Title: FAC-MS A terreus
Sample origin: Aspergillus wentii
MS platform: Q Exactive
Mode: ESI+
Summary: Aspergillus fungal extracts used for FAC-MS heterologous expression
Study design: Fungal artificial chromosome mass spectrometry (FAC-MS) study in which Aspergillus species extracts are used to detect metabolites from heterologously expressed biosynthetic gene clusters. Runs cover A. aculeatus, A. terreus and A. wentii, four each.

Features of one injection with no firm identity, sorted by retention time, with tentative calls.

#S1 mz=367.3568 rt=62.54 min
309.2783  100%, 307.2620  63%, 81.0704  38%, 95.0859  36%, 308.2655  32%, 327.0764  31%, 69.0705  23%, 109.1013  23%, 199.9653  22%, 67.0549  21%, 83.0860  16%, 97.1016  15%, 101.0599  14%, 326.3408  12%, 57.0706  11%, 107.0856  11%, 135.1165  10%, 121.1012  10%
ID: By mass alone: 135.1165 C10H15+, 109.1013 C8H13+, 107.0856 C8H11+, 101.0599 C5H9O2+, 95.0859 C7H11+.

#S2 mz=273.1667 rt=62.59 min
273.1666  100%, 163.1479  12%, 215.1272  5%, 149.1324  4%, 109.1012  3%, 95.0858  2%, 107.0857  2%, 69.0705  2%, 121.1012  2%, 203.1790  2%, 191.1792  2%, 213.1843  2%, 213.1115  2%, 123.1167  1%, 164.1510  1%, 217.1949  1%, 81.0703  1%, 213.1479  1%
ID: By mass alone: 163.1479 C12H19+, 149.1324 C11H17+, 123.1167 C9H15+, 109.1012 C8H13+, 107.0857 C8H11+, 95.0858 C7H11+.

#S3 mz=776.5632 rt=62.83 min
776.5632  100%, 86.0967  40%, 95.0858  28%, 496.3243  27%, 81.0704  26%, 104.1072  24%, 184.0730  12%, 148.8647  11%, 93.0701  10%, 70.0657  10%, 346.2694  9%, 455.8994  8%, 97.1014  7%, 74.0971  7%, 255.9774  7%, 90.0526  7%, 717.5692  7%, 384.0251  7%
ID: By mass alone: 104.1072 C5H14NO+, 97.1014 C7H13+, 95.0858 C7H11+, 93.0701 C7H9+, 86.0967 C5H12N+. Possible markers: 104.1072 (choline).
